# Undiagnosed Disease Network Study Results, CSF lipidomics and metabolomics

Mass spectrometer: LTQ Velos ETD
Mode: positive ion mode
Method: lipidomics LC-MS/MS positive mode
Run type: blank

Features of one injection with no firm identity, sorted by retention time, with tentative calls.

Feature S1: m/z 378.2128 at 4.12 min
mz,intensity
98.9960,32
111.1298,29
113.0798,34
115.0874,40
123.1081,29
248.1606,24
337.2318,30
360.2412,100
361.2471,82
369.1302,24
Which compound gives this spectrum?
By mass alone: 115.0874 C5H11N2O+. No formula scored well. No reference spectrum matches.

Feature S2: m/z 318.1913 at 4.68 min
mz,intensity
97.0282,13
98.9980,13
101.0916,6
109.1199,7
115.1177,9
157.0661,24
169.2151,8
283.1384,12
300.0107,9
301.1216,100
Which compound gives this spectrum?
The ion is C15H28NO6+. A better scan would help confirm this. Some main peaks are unassigned, so the spectrum may be mixed.

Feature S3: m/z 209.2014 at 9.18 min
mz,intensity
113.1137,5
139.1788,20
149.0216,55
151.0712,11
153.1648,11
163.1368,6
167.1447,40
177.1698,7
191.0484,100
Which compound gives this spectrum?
By mass alone: 153.1648 C11H21+. No formula scored well. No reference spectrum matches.

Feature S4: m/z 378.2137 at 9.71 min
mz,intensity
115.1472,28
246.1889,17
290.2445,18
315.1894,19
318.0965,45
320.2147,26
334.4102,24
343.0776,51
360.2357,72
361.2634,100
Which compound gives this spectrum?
By mass alone: 115.1472 C8H19+. No formula scored well. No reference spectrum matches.

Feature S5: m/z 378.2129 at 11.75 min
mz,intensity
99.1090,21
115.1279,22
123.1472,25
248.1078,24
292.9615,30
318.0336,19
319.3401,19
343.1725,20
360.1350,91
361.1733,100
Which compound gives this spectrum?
No formula scored well. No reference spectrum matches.

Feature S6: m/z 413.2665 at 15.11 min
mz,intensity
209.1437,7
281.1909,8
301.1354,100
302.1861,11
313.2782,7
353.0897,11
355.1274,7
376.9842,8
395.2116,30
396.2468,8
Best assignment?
Ion formula probably C24H38NaO4+.

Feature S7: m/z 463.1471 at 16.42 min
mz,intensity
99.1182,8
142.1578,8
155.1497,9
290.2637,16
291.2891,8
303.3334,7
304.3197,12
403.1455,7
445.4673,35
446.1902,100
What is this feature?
By mass alone: 142.1578 C9H20N+, 99.1182 C7H15+. No formula scored well. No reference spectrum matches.

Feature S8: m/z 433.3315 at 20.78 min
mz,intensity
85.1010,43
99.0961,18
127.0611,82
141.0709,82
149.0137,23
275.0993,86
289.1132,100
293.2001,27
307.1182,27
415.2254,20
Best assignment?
By mass alone: 141.0709 C11H9+, 85.1010 C6H13+. No formula scored well. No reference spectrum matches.

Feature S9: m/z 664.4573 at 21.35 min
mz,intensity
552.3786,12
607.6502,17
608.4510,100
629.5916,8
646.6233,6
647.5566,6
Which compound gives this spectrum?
The ion is C42H64O4P+. The selected precursor is its M+1 isotope peak.

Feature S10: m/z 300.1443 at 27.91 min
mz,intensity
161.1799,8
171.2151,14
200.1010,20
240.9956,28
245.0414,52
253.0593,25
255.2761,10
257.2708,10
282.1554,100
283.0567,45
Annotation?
No formula scored well. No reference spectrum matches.
